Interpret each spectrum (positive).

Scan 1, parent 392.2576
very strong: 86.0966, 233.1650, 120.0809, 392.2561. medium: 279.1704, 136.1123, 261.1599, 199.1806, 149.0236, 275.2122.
Small ions: 136.1123 C9H14N+, 120.0809 C8H10N+, 86.0966 C5H12N+. Commonly read as 120.0809 (phenylalanine immonium), 86.0966 (leucine or isoleucine immonium), though other structures fit. RT = 2.8 min

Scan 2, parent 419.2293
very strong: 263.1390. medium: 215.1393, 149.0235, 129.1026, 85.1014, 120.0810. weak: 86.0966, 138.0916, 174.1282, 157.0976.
Likely formula C21H30N4O5 ([M+H]+, ion C21H31N4O5+). Estimated probability 0.72. RT = 2.4 min.
Assigned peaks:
  m/z 85.1014 C6H13+
  m/z 120.0810 C8H10N+
  m/z 129.1026 C6H13N2O+
  m/z 149.0235 C8H5O3+
  m/z 215.1393 C10H19N2O3+
  m/z 263.1390 C14H19N2O3+
Candidates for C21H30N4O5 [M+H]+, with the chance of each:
  CC(C)C(NC(=O)CN)C(=O)N1CCCC1C(=O)NC(Cc1ccccc1)C(=O)O (in silico) (6%)
  CCCC(NC(=O)CN)C(=O)N1CCCC1C(=O)NC(Cc1ccccc1)C(=O)O (in silico) (4%)
  CCC(C)C(NC(N)=O)C(=O)NC(Cc1ccccc1)C(=O)N1CCCC1C(=O)O (in silico) (3%)
  other (87%)

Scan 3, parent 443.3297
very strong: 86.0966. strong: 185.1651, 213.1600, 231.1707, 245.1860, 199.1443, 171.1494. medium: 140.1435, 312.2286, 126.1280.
Formula candidates: C24H47N2O3S+ (94% of fragment height). Small ions: 171.1494 C9H19N2O+, 140.1435 C9H18N+, 126.1280 C8H16N+, 86.0966 C5H12N+. Commonly read as 86.0966 (leucine or isoleucine immonium), though other structures fit. RT = 2.7 min

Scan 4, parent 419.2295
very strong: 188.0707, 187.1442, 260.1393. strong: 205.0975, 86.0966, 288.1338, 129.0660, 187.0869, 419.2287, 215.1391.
Tentatively CCC(C)C(N)C(=O)NC(C(=O)NC(Cc1c[nH]c2ccccc12)C(=O)O)C(C)O or a related isomer (C21H30N4O5, [M+H]+). Likely class: Polypeptides. Estimated probability 0.52. RT = 2.6 min.
Assigned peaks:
  m/z 86.0966 C5H12N+
  m/z 129.0660 C5H9N2O2+
  m/z 187.0869 C11H11N2O+
  m/z 187.1442 C9H19N2O2+
  m/z 188.0707 C11H10NO2+
  m/z 205.0975 C11H13N2O2+
  m/z 215.1391 C10H19N2O3+
  m/z 260.1393 C14H18N3O2+
  m/z 288.1338 C15H18N3O3+
  m/z 419.2287 precursor

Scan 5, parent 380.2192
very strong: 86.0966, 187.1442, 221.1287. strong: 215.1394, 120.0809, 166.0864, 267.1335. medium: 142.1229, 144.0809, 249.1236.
Likely formula C19H29N3O5 ([M+H]+, ion C19H30N3O5+). Likely class: Polypeptides. Estimated probability 0.97. RT = 2.4 min.
Assigned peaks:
  m/z 86.0966 C5H12N+
  m/z 120.0809 C8H10N+
  m/z 142.1229 C8H16NO+
  m/z 144.0809 C10H10N+
  m/z 166.0864 C9H12NO2+
  m/z 187.1442 C9H19N2O2+
  m/z 215.1394 C10H19N2O3+
  m/z 221.1287 C12H17N2O2+
  m/z 249.1236 C13H17N2O3+
  m/z 267.1335 C13H19N2O4+
Candidates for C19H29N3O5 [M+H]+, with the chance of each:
  Thr-Phe-Ile, CCC(C)C(NC(=O)C(Cc1ccccc1)NC(=O)C(N)C(C)O)C(=O)O (16%)
  Thr-Phe-Leu, CC(C)CC(NC(=O)C(Cc1ccccc1)NC(=O)C(N)C(C)O)C(=O)O (5%)
  other (79%)

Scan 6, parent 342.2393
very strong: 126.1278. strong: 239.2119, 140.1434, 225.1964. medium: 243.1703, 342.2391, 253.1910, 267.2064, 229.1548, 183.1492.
Likely formula C17H31N3O4 ([M+H]+, ion C17H32N3O4+). Estimated probability 0.76. RT = 2.6 min.
Assigned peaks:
  m/z 126.1278 C8H16N+
  m/z 140.1434 C9H18N+
  m/z 183.1492 C10H19N2O+
  m/z 225.1964 C13H25N2O+
  m/z 229.1548 C11H21N2O3+
  m/z 239.2119 C14H27N2O+
  m/z 243.1703 C12H23N2O3+ (loss of C5H9NO)
  m/z 253.1910 C14H25N2O2+ (loss of C3H7NO2)
  m/z 267.2064 C15H27N2O2+ (loss of C2H5NO2)
  m/z 342.2391 precursor

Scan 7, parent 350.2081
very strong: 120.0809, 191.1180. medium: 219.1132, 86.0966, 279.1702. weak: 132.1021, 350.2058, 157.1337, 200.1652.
Tentatively Ala-Phe-Ile, CCC(C)C(NC(=O)C(Cc1ccccc1)NC(=O)C(C)N)C(=O)O or a related isomer (C18H27N3O4, [M+H]+). Estimated probability 0.52. RT = 2.5 min.
Assigned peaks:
  m/z 86.0966 C5H12N+
  m/z 120.0809 C8H10N+
  m/z 132.1021 C6H14NO2+
  m/z 191.1180 C11H15N2O+
  m/z 219.1132 C12H15N2O2+
  m/z 279.1702 C15H23N2O3+ (loss of C3H5NO)
  m/z 350.2058 precursor
Candidates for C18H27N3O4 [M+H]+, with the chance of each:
  Ala-Phe-Leu, CC(C)CC(NC(=O)C(Cc1ccccc1)NC(=O)C(C)N)C(=O)O (16%)
  Ala-Phe-Ile, CCC(C)C(NC(=O)C(Cc1ccccc1)NC(=O)C(C)N)C(=O)O (12%)
  other (72%)

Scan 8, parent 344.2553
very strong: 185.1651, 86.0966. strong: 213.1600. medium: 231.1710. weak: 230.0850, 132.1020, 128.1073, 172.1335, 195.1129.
Tentatively Val-Leu-Ile, CCC(C)C(NC(=O)C(CC(C)C)NC(=O)C(N)C(C)C)C(=O)O or a related isomer (C17H33N3O4, [M+H]+). Likely class: Polypeptides. Estimated probability 0.51. RT = 2.5 min.
Assigned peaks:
  m/z 86.0966 C5H12N+
  m/z 128.1073 C7H14NO+
  m/z 132.1020 C6H14NO2+
  m/z 185.1651 C10H21N2O+
  m/z 213.1600 C11H21N2O2+
  m/z 231.1710 C11H23N2O3+

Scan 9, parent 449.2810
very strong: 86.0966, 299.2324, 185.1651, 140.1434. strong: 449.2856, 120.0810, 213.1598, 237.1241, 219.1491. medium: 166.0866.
Formula candidates: C28H37N2O3+ (92% of fragment height). Small ions: 140.1434 C9H18N+, 120.0810 C8H10N+, 86.0966 C5H12N+. Commonly read as 120.0810 (phenylalanine immonium), 86.0966 (leucine or isoleucine immonium), though other structures fit. RT = 2.6 min

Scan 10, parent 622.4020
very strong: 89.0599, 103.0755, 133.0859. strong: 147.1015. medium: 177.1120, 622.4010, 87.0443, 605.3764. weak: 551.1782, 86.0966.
[M+NH4]+ of C27H56O14; best candidate, uncertain: COCCOCCOCCOCCOCCOCCOCCOCCOCCOCCOCCOCCOCCO. Likely class: Organooxygen compounds. Estimated probability 0.64. RT = 2.7 min.
Assigned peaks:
  m/z 87.0443 C4H7O2+
  m/z 89.0599 C4H9O2+
  m/z 103.0755 C5H11O2+
  m/z 133.0859 C6H13O3+
  m/z 147.1015 C7H15O3+
  m/z 177.1120 C8H17O4+
  m/z 605.3764 C27H57O14+ (loss of NH3)
  m/z 622.4010 precursor
Candidates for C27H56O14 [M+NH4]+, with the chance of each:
  COCCOCCOCCOCCOCCOCCOCCOCCOCCOCCOCCOCCOCCO (64%)
  other (36%)

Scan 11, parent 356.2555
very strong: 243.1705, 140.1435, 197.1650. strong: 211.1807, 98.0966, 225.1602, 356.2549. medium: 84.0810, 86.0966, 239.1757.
Best ion formula, uncertain: C18H34N3O4+. Estimated probability 0.64. RT = 2.8 min.
Assigned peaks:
  m/z 84.0810 C5H10N+
  m/z 86.0966 C5H12N+
  m/z 98.0966 C6H12N+
  m/z 140.1435 C9H18N+
  m/z 197.1650 C11H21N2O+
  m/z 211.1807 C12H23N2O+
  m/z 225.1602 C12H21N2O2+
  m/z 239.1757 C13H23N2O2+
  m/z 243.1705 C12H23N2O3+
  m/z 356.2549 precursor

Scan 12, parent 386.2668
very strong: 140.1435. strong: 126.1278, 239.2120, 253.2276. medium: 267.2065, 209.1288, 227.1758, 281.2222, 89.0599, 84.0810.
Likely formula C19H35N3O5 ([M+H]+, ion C19H36N3O5+). Estimated probability 0.87. RT = 2.8 min.
Assigned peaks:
  m/z 84.0810 C5H10N+
  m/z 126.1278 C8H16N+
  m/z 140.1435 C9H18N+
  m/z 209.1288 C11H17N2O2+
  m/z 227.1758 C12H23N2O2+
  m/z 239.2120 C14H27N2O+
  m/z 253.2276 C15H29N2O+
  m/z 267.2065 C15H27N2O2+
  m/z 281.2222 C16H29N2O2+

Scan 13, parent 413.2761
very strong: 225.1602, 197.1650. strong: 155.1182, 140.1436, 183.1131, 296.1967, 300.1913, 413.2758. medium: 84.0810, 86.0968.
Likely formula C20H36N4O5 ([M+H]+, ion C20H37N4O5+). Estimated probability 0.82. RT = 2.3 min.
Assigned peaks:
  m/z 84.0810 C5H10N+
  m/z 86.0968 C5H12N+
  m/z 140.1436 C9H18N+
  m/z 155.1182 C8H15N2O+
  m/z 183.1131 C9H15N2O2+
  m/z 197.1650 C11H21N2O+
  m/z 225.1602 C12H21N2O2+
  m/z 296.1967 C15H26N3O3+
  m/z 300.1913 C14H26N3O4+
  m/z 413.2758 precursor

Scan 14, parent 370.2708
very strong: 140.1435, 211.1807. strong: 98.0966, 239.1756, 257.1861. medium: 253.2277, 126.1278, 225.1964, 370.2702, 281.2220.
Best ion formula, uncertain: C19H36N3O4+. This scan alone may not settle the call. Estimated probability 0.75. RT = 3.1 min.
Assigned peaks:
  m/z 98.0966 C6H12N+
  m/z 126.1278 C8H16N+
  m/z 140.1435 C9H18N+
  m/z 211.1807 C12H23N2O+
  m/z 225.1964 C13H25N2O+
  m/z 239.1756 C13H23N2O2+
  m/z 253.2277 C15H29N2O+
  m/z 257.1861 C13H25N2O3+
  m/z 281.2220 C16H29N2O2+ (loss of C3H7NO2)
  m/z 370.2702 precursor

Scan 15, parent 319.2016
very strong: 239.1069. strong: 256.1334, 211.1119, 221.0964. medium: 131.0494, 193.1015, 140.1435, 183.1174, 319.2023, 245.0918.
Best ion formula, uncertain: C18H27N2O3+. Some main peaks are unassigned, so the spectrum may be mixed. RT = 2.9 min

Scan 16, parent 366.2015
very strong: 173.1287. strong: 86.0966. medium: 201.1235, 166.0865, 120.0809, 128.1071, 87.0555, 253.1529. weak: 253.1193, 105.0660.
Tentatively Ser-Leu-Phe, CC(C)CC(NC(=O)C(N)CO)C(=O)NC(Cc1ccccc1)C(=O)O or a related isomer (C18H27N3O5, [M+H]+). Likely class: Polypeptides. Estimated probability 0.53. RT = 2.5 min.
Assigned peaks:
  m/z 86.0966 C5H12N+
  m/z 87.0555 C3H7N2O+
  m/z 120.0809 C8H10N+
  m/z 128.1071 C7H14NO+
  m/z 166.0865 C9H12NO2+
  m/z 173.1287 C8H17N2O2+
  m/z 201.1235 C9H17N2O3+
Candidates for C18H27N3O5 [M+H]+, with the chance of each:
  Ser-Leu-Phe, CC(C)CC(NC(=O)C(N)CO)C(=O)NC(Cc1ccccc1)C(=O)O (26%)
  Ser-Ile-Phe, CCC(C)C(NC(=O)C(N)CO)C(=O)NC(Cc1ccccc1)C(=O)O (7%)
  other (67%)

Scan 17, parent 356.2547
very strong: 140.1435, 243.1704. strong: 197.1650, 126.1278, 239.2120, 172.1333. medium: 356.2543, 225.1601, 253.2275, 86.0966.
Best ion formula, uncertain: C18H34N3O4+. Estimated probability 0.90. RT = 2.9 min.
Assigned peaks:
  m/z 86.0966 C5H12N+
  m/z 126.1278 C8H16N+
  m/z 140.1435 C9H18N+
  m/z 172.1333 C9H18NO2+
  m/z 197.1650 C11H21N2O+
  m/z 225.1601 C12H21N2O2+
  m/z 239.2120 C14H27N2O+
  m/z 243.1704 C12H23N2O3+
  m/z 253.2275 C15H29N2O+
  m/z 356.2543 precursor

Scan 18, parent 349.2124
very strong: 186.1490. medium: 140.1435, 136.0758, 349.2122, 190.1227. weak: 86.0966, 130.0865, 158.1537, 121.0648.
Best ion formula, uncertain: C19H29N2O4+. Estimated probability 0.53. RT = 3.0 min.
Assigned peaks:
  m/z 86.0966 C5H12N+
  m/z 130.0865 C6H12NO2+
  m/z 136.0758 C8H10NO+
  m/z 140.1435 C9H18N+
  m/z 186.1490 C10H20NO2+
  m/z 190.1227 C12H16NO+
  m/z 349.2122 precursor

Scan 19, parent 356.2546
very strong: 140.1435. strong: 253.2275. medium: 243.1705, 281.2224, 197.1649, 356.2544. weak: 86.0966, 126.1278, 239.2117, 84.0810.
Best ion formula, uncertain: C18H34N3O4+. Estimated probability 0.90. RT = 3.0 min.
Assigned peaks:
  m/z 86.0966 C5H12N+
  m/z 140.1435 C9H18N+
  m/z 197.1649 C11H21N2O+
  m/z 243.1705 C12H23N2O3+
  m/z 253.2275 C15H29N2O+
  m/z 281.2224 C16H29N2O2+ (loss of C2H5NO2)
  m/z 356.2544 precursor

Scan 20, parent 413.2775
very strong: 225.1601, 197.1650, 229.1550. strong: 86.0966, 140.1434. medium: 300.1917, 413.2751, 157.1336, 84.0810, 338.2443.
Likely formula C20H36N4O5 ([M+H]+, ion C20H37N4O5+). Estimated probability 0.84. RT = 2.5 min.
Assigned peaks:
  m/z 84.0810 C5H10N+
  m/z 86.0966 C5H12N+
  m/z 140.1434 C9H18N+
  m/z 157.1336 C8H17N2O+
  m/z 197.1650 C11H21N2O+
  m/z 225.1601 C12H21N2O2+
  m/z 229.1550 C11H21N2O3+
  m/z 300.1917 C14H26N3O4+
  m/z 338.2443 C18H32N3O3+ (loss of C2H5NO2)
  m/z 413.2751 precursor

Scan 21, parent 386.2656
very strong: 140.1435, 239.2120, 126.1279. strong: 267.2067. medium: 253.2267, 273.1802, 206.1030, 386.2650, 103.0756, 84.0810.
Likely formula C19H35N3O5 ([M+H]+, ion C19H36N3O5+). Estimated probability 0.86. RT = 2.6 min.
Assigned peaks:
  m/z 84.0810 C5H10N+
  m/z 103.0756 C5H11O2+
  m/z 126.1279 C8H16N+
  m/z 140.1435 C9H18N+
  m/z 206.1030 C8H16NO5+
  m/z 239.2120 C14H27N2O+
  m/z 253.2267 C15H29N2O+
  m/z 267.2067 C15H27N2O2+
  m/z 273.1802 C13H25N2O4+
  m/z 386.2650 precursor

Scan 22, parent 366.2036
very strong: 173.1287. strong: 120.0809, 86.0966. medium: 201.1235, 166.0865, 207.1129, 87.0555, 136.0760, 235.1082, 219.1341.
Tentatively Ser-Leu-Phe, CC(C)CC(NC(=O)C(N)CO)C(=O)NC(Cc1ccccc1)C(=O)O or a related isomer (C18H27N3O5, [M+H]+). Likely class: Polypeptides. Estimated probability 0.53. RT = 2.6 min.
Assigned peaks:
  m/z 86.0966 C5H12N+
  m/z 87.0555 C3H7N2O+
  m/z 120.0809 C8H10N+
  m/z 136.0760 C8H10NO+
  m/z 166.0865 C9H12NO2+
  m/z 173.1287 C8H17N2O2+
  m/z 201.1235 C9H17N2O3+
  m/z 207.1129 C11H15N2O2+
  m/z 219.1341 C9H19N2O4+
  m/z 235.1082 C12H15N2O3+
Candidates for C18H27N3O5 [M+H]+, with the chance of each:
  Ser-Leu-Phe, CC(C)CC(NC(=O)C(N)CO)C(=O)NC(Cc1ccccc1)C(=O)O (26%)
  Ser-Ile-Phe, CCC(C)C(NC(=O)C(N)CO)C(=O)NC(Cc1ccccc1)C(=O)O (7%)
  other (67%)

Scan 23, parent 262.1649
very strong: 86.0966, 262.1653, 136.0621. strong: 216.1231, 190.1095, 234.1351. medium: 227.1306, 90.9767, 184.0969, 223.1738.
Best ion formula, uncertain: C12H24NO5+. This scan alone may not settle the call. RT = 2.4 min

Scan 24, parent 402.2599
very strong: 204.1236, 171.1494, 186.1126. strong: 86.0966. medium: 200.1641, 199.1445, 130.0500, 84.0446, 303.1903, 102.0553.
Likely formula C19H35N3O6 ([M+H]+, ion C19H36N3O6+). Estimated probability 0.80. RT = 2.8 min.
Assigned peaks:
  m/z 84.0446 C4H6NO+
  m/z 86.0966 C5H12N+
  m/z 102.0553 C4H8NO2+
  m/z 130.0500 C5H8NO3+
  m/z 171.1494 C9H19N2O+
  m/z 186.1126 C9H16NO3+
  m/z 199.1445 C10H19N2O2+
  m/z 200.1641 C11H22NO2+
  m/z 204.1236 C9H18NO4+
  m/z 303.1903 C14H27N2O5+ (loss of C5H9NO)
Candidates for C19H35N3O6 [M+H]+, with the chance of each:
  CCOC(=O)C(C)NC(=O)C(CC(C)C)NC(=O)C(CC(=O)NO)CC(C)C (14%)
  CC(C)C(N)C(=O)NC(C(=O)NC(CC(C(=O)O)C(C)(C)C)C(=O)O)C(C)C (12%)
  other (74%)

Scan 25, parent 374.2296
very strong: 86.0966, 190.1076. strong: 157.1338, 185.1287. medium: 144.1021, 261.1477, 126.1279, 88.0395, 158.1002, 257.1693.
Formula candidates: C17H32N3O6+ (89% of fragment height). Small ions: 157.1338 C8H17N2O+, 144.1021 C7H14NO2+, 126.1279 C8H16N+, 88.0395 C3H6NO2+, 86.0966 C5H12N+. Commonly read as 86.0966 (leucine or isoleucine immonium), though other structures fit. RT = 2.6 min

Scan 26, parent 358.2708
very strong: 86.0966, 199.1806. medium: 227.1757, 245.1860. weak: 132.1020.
Likely formula C18H35N3O4 ([M+H]+, ion C18H36N3O4+). Estimated probability 0.99. RT = 2.6 min.
Assigned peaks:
  m/z 86.0966 C5H12N+
  m/z 199.1806 C11H23N2O+
  m/z 227.1757 C12H23N2O2+
  m/z 245.1860 C12H25N2O3+
Candidates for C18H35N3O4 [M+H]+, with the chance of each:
  Leu-leu-leu, CC(C)CC(N)C(=O)NC(CC(C)C)C(=O)NC(CC(C)C)C(=O)O (15%)
  Ile-Ile-Ile, CCC(C)C(N)C(=O)NC(C(=O)NC(C(=O)O)C(C)CC)C(C)CC (4%)
  other (81%)

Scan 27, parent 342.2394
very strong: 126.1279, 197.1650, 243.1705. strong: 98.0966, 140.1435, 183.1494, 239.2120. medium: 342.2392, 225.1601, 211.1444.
Likely formula C17H31N3O4 ([M+H]+, ion C17H32N3O4+). Estimated probability 0.74. RT = 2.5 min.
Assigned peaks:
  m/z 98.0966 C6H12N+
  m/z 126.1279 C8H16N+
  m/z 140.1435 C9H18N+
  m/z 183.1494 C10H19N2O+
  m/z 197.1650 C11H21N2O+
  m/z 211.1444 C11H19N2O2+
  m/z 225.1601 C12H21N2O2+
  m/z 239.2120 C14H27N2O+
  m/z 243.1705 C12H23N2O3+ (loss of C5H9NO)
  m/z 342.2392 precursor

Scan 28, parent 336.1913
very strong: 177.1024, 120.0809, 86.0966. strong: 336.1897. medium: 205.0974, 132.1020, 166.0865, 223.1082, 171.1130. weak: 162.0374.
Tentatively Gly-Leu-Phe, CC(C)CC(NC(=O)CN)C(=O)NC(Cc1ccccc1)C(=O)O or a related isomer (C17H25N3O4, [M+H]+). Estimated probability 0.51. RT = 2.4 min.
Assigned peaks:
  m/z 86.0966 C5H12N+
  m/z 120.0809 C8H10N+
  m/z 132.1020 C6H14NO2+
  m/z 166.0865 C9H12NO2+
  m/z 171.1130 C8H15N2O2+
  m/z 177.1024 C10H13N2O+
  m/z 205.0974 C11H13N2O2+
  m/z 223.1082 C11H15N2O3+
  m/z 336.1897 precursor
Candidates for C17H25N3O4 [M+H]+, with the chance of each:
  Gly-Leu-Phe, CC(C)CC(NC(=O)CN)C(=O)NC(Cc1ccccc1)C(=O)O (29%)
  Gly-Phe-Leu, CC(C)CC(NC(=O)C(Cc1ccccc1)NC(=O)CN)C(=O)O (5%)
  Gly-Phe-Ile, CCC(C)C(NC(=O)C(Cc1ccccc1)NC(=O)CN)C(=O)O (5%)
  Gly-Ile-Phe, CCC(C)C(NC(=O)CN)C(=O)NC(Cc1ccccc1)C(=O)O (5%)
  other (56%)

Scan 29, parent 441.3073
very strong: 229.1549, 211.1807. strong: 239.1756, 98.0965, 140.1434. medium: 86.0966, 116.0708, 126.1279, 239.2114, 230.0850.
Likely formula C22H40N4O5 ([M+H]+, ion C22H41N4O5+). Estimated probability 0.85. RT = 3.0 min.
Assigned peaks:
  m/z 86.0966 C5H12N+
  m/z 98.0965 C6H12N+
  m/z 116.0708 C5H10NO2+
  m/z 126.1279 C8H16N+
  m/z 140.1434 C9H18N+
  m/z 211.1807 C12H23N2O+
  m/z 229.1549 C11H21N2O3+
  m/z 239.1756 C13H23N2O2+
  m/z 239.2114 C14H27N2O+

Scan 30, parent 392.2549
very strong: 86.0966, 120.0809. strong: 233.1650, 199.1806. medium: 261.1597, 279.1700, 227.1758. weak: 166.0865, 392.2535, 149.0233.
Tentatively Leu-Ile-Phe, CCC(C)C(NC(=O)C(N)CC(C)C)C(=O)NC(Cc1ccccc1)C(=O)O or a related isomer (C21H33N3O4, [M+H]+). Likely class: Polypeptides. Estimated probability 0.52. RT = 2.9 min.
Assigned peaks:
  m/z 86.0966 C5H12N+
  m/z 120.0809 C8H10N+
  m/z 166.0865 C9H12NO2+
  m/z 199.1806 C11H23N2O+
  m/z 227.1758 C12H23N2O2+
  m/z 233.1650 C14H21N2O+
  m/z 261.1597 C15H21N2O2+
  m/z 279.1700 C15H23N2O3+
  m/z 392.2535 precursor
Candidates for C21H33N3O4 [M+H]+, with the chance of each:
  Leu-Leu-Phe, CC(C)CC(N)C(=O)NC(CC(C)C)C(=O)NC(Cc1ccccc1)C(=O)O (14%)
  Ile-Leu-Phe, CCC(C)C(N)C(=O)NC(CC(C)C)C(=O)NC(Cc1ccccc1)C(=O)O (5%)
  Ile-Ile-Phe, CCC(C)C(N)C(=O)NC(C(=O)NC(Cc1ccccc1)C(=O)O)C(C)CC (4%)
  Leu-Ile-Phe, CCC(C)C(NC(=O)C(N)CC(C)C)C(=O)NC(Cc1ccccc1)C(=O)O (3%)
  other (74%)

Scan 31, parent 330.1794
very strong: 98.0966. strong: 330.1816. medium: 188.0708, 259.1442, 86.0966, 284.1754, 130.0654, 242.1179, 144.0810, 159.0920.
Likely formula C18H23N3O3 ([M+H]+, ion C18H24N3O3+). This scan alone may not settle the call. Estimated probability 0.88. RT = 2.6 min.
Assigned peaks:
  m/z 86.0966 C5H12N+
  m/z 98.0966 C6H12N+
  m/z 130.0654 C9H8N+
  m/z 144.0810 C10H10N+
  m/z 159.0920 C10H11N2+
  m/z 188.0708 C11H10NO2+
  m/z 242.1179 C15H16NO2+ (loss of C3H8N2O)
  m/z 259.1442 C15H19N2O2+ (loss of C3H5NO)
  m/z 284.1754 C17H22N3O+ (loss of CH2O2)
  m/z 330.1816 precursor

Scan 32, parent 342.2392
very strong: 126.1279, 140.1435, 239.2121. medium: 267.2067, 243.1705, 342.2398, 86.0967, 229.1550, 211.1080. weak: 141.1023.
Likely formula C17H31N3O4 ([M+H]+, ion C17H32N3O4+). Estimated probability 0.76. RT = 2.9 min.
Assigned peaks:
  m/z 86.0967 C5H12N+
  m/z 126.1279 C8H16N+
  m/z 140.1435 C9H18N+
  m/z 211.1080 C10H15N2O3+
  m/z 229.1550 C11H21N2O3+
  m/z 239.2121 C14H27N2O+
  m/z 243.1705 C12H23N2O3+ (loss of C5H9NO)
  m/z 267.2067 C15H27N2O2+ (loss of C2H5NO2)
  m/z 342.2398 precursor

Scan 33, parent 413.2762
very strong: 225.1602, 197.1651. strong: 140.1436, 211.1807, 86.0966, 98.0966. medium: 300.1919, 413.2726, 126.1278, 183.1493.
Likely formula C20H36N4O5 ([M+H]+, ion C20H37N4O5+). Estimated probability 0.82. RT = 2.6 min.
Assigned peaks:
  m/z 86.0966 C5H12N+
  m/z 98.0966 C6H12N+
  m/z 126.1278 C8H16N+
  m/z 140.1436 C9H18N+
  m/z 183.1493 C10H19N2O+
  m/z 197.1651 C11H21N2O+
  m/z 211.1807 C12H23N2O+
  m/z 225.1602 C12H21N2O2+
  m/z 300.1919 C14H26N3O4+
  m/z 413.2726 precursor

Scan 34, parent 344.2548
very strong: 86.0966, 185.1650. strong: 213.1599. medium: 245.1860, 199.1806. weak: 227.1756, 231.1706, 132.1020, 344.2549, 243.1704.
Tentatively Val-Leu-Ile, CCC(C)C(NC(=O)C(CC(C)C)NC(=O)C(N)C(C)C)C(=O)O or a related isomer (C17H33N3O4, [M+H]+). Likely class: Polypeptides. Estimated probability 0.51. RT = 2.4 min.
Assigned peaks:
  m/z 86.0966 C5H12N+
  m/z 185.1650 C10H21N2O+
  m/z 199.1806 C11H23N2O+
  m/z 213.1599 C11H21N2O2+
  m/z 227.1756 C12H23N2O2+
  m/z 245.1860 C12H25N2O3+ (loss of C5H9NO)
  m/z 344.2549 precursor

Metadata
Species: Amycolatopsis
Mass spectrometer: Q-Exactive
Study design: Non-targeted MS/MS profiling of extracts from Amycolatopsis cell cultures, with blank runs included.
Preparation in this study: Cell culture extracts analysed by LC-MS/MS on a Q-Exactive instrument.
Method: Q-Exactive LC-MS/MS
Material: cell culture extract
Project: Amycolatopsis Extracts
